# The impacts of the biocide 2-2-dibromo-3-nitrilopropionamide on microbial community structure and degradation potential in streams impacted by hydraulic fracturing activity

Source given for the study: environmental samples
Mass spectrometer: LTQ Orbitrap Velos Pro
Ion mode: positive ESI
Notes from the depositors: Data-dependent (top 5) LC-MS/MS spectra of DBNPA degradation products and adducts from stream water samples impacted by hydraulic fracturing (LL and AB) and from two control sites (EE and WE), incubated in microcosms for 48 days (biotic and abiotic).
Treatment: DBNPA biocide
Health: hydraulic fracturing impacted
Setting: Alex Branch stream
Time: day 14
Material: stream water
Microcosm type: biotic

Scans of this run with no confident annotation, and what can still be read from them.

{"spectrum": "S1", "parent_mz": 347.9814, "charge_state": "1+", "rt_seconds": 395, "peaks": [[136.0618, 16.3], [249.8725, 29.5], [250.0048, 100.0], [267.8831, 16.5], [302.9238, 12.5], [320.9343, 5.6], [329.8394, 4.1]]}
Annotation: Neutral losses: C2H7N to 302.9238, H3PO4 to 250.0048. No formula scored well. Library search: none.

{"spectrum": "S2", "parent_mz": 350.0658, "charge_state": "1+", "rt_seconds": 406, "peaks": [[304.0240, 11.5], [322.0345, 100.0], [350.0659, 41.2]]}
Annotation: Neutral losses: C2H4 to 322.0345, C2H6O to 304.0240. Candidate ion formulas, none certain: C19H12NO6+ 0.45. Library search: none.

{"spectrum": "S3", "parent_mz": 453.3416, "charge_state": "1+", "rt_seconds": 429, "peaks": [[209.1653, 10.2, "C12H21N2O+"], [226.1917, 4.3, "C12H24N3O+"], [336.2286, 9.3, "C18H30N3O3+ loss of C6H15NO"], [435.3335, 100.0, "C24H43N4O3+ loss of H2O"], [453.3442, 19.2, "precursor"]]}
Annotation: Tentatively O=C1CCCCC(=O)NCCCCCCNC(=O)CCCCC(=O)NCCCCCCN1 (C24H44N4O4, [M+H]+). Class: Lactams. Estimated probability 0.64.
Ranked candidates for C24H44N4O4 [M+H]+: 0.64 O=C1CCCCC(=O)NCCCCCCNC(=O)CCCCC(=O)NCCCCCCN1; 0.08 O=C1CCCCCNC(=O)CCCCCNC(=O)CCCCCNC(=O)CCCCCN1; 0.28 other

{"spectrum": "S4", "parent_mz": 430.1589, "charge_state": "1+", "rt_seconds": 451, "peaks": [[318.9221, 7.8], [320.9194, 16.8], [342.0179, 10.3], [360.0294, 4.9], [368.0770, 10.4], [385.1034, 100.0, "C19H17N2O7+ loss of C2H7N"], [412.0466, 5.8], [413.0763, 16.1]]}
Annotation: Best ion formula, uncertain: C21H24N3O7+. Estimated probability 0.52.
Ranked candidates for C21H23N3O7 [M+H]+: 0.38 Amicycline, CN(C)C1C(=O)C(C(N)=O)=C(O)C2(O)C(=O)C3=C(O)c4c(ccc(N)c4O)CC3CC12; 0.62 other

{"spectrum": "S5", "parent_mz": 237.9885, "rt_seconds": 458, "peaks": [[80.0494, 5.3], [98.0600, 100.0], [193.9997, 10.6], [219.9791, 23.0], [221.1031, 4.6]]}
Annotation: Neutral losses: H2O to 219.9791, CO2 to 193.9997. No formula scored well. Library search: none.

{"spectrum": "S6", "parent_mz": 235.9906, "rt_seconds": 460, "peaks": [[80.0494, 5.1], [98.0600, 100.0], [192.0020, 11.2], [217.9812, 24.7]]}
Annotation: Neutral losses: H2O to 217.9812, CO2 to 192.0020. Candidate ion formulas, none certain: C7H11BrNO3+ 0.16. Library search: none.

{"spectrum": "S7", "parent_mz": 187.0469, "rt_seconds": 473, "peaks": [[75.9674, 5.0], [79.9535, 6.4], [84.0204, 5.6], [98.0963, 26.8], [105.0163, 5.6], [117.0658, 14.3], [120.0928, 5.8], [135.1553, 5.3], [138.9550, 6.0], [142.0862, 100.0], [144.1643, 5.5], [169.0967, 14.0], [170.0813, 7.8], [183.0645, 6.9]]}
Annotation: No formula scored well. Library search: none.

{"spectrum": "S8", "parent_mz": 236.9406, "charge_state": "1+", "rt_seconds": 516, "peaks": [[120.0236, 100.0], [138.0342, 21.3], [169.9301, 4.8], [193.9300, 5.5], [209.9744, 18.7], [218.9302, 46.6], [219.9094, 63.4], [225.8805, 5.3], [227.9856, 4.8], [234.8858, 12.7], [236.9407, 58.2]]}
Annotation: Likely inorganic or metal-containing ion. Estimated probability 0.80.
